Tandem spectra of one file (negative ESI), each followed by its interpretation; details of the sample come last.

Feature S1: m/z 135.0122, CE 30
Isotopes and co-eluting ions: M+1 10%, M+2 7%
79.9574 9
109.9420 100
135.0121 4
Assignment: Ion formula probably C4H7O3S-. Some main peaks are unassigned, so the spectrum may be mixed. Eluted at 0.8 min.

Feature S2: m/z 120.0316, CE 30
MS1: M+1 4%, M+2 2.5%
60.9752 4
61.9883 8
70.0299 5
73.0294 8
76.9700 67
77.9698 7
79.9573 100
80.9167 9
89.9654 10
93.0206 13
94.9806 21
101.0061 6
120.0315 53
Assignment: Ion formula probably C4H2N5-. The call may need more than this one scan. Eluted at 0.8 min.

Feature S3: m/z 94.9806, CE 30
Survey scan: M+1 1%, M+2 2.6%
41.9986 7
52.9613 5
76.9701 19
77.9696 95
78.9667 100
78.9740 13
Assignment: Composition CH3O3S-; not identified further. May be an in-source fragment. Some main peaks are unassigned, so the spectrum may be mixed. Eluted at 0.8 min.

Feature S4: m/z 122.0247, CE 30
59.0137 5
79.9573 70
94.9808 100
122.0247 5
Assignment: Ion formula probably C6H4NO2-. Some main peaks are unassigned, so the spectrum may be mixed. The spectrum may be mixed. Eluted at 0.8 min.

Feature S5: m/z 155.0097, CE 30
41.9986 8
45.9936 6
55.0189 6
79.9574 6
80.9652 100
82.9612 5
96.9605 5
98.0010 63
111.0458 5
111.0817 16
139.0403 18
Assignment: Composition C5H3N2O4-; not identified further. This scan alone may not settle the call. The spectrum may be mixed. Eluted at 0.8 min.

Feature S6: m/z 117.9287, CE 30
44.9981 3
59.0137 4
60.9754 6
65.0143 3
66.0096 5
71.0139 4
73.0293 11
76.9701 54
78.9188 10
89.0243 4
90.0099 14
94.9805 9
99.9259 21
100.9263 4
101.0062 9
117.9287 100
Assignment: Likely inorganic or metal-containing ion. (p = 0.80) The spectrum may be mixed. Eluted at 0.8 min.

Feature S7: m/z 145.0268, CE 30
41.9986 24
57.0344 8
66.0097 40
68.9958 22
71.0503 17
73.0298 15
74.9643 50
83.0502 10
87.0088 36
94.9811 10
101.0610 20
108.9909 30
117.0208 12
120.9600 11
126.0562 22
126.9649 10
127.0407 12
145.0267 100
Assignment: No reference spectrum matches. No confident formula. Low-mass fragments fit 87.0088 C3H3O3-, 73.0298 C3H5O2-, 57.0344 C3H5O-. The spectrum may be mixed. Eluted at 0.8 min.

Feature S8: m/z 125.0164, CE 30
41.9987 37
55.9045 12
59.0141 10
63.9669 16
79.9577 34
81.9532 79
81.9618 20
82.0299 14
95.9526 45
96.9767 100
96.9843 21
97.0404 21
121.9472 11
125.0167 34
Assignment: Likely inorganic or metal-containing ion. (p = 0.80) The spectrum may be mixed. Eluted at 0.8 min.

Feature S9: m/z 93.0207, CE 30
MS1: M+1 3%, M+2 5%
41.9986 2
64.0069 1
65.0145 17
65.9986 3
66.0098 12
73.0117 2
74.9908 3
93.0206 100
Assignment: C3HN4-; most likely C3H2N4 as [M-H]-. No structure assigned. Eluted at 0.9 min.

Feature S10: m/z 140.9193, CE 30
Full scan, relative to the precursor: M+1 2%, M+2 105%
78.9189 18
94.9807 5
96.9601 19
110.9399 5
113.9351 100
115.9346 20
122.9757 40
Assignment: Likely inorganic or metal-containing ion. (p = 0.80). Eluted at 0.9 min.

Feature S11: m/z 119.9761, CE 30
41.0145 2
61.9883 2
66.0096 5
70.0299 2
71.0137 2
73.0293 4
76.9700 37 CHO2S- loss of HNCO
77.9695 3
79.9573 32
80.9164 2
89.0242 2
89.9656 3 CNO2S- loss of CH2O
93.0206 27
94.9804 7
101.0063 5
117.0012 2
119.9761 100 C2H2NO3S- (precursor)
Assignment: C2H2NO3S-; most likely C2H3NO3S as [M-H]-. No structure assigned. (p = 0.87) The spectrum may be mixed. Eluted at 0.9 min.
Chance of each structure for C2H3NO3S [M-H]-: 1,1-dioxothiazetidin-3-one, O=C1CS(=O)(=O)N1, p=0.18; N-(oxomethylidene)methanesulfonamide, CS(=O)(=O)N=C=O, p=0.18; not listed, p=0.64

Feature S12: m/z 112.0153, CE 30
41.0033 10 C2HO- loss of CHN3O
41.0145 22
41.9985 71 CNO- loss of C2H2N2O
68.0145 5
68.0257 9
68.9957 100
84.9931 9
112.0155 76 C3H2N3O2- (precursor)
Assignment: C3H2N3O2-; most likely C3H3N3O2 as [M-H]-. No structure assigned. (p = 0.99) The spectrum may be mixed. Eluted at 0.9 min.
Chance of each structure for C3H3N3O2 [M-H]-: 2H-1,2,4-triazine-3,5-dione, O=c1cn[nH]c(=O)[nH]1, p=0.14; 2-amino-1H-imidazole-4,5-dione, NC1=NC(=O)C(=O)N1, p=0.07; 1H-1,3,5-triazine-2,4-dione, O=c1nc[nH]c(=O)[nH]1, p=0.05; not listed, p=0.74

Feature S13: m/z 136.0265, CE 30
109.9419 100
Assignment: C4H2N5O-; most likely C4H3N5O as [M-H]-. No structure assigned. The spectrum may be mixed. Eluted at 0.9 min.

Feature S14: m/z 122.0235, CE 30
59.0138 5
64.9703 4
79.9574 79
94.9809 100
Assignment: Likely inorganic or metal-containing ion. (p = 0.80) The spectrum may be mixed. Eluted at 0.9 min.

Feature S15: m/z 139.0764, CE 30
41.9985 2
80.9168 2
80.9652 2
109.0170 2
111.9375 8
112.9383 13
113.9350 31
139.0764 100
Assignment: Ion formula probably C8H11O2-. The spectrum may be mixed. Eluted at 0.9 min.

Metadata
Instrument: Thermo Orbitrap Exploris 120
Study design: Untargeted metabolomics of wild-type and CRISPR TIGAR-knockout HT-29 Cl.16E goblet-like colon cells grown in bicarbonate-free DMEM with dialyzed serum. The design compares knockout with wild type, three biological replicates each, to see effects on the pentose phosphate pathway.
Run type: pooled QC
Sample: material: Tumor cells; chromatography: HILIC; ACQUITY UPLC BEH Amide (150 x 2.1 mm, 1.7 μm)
Study: Comparative Untargeted Metabolomics of TIGAR-Knockout and Control HT29 CL.16E Cells
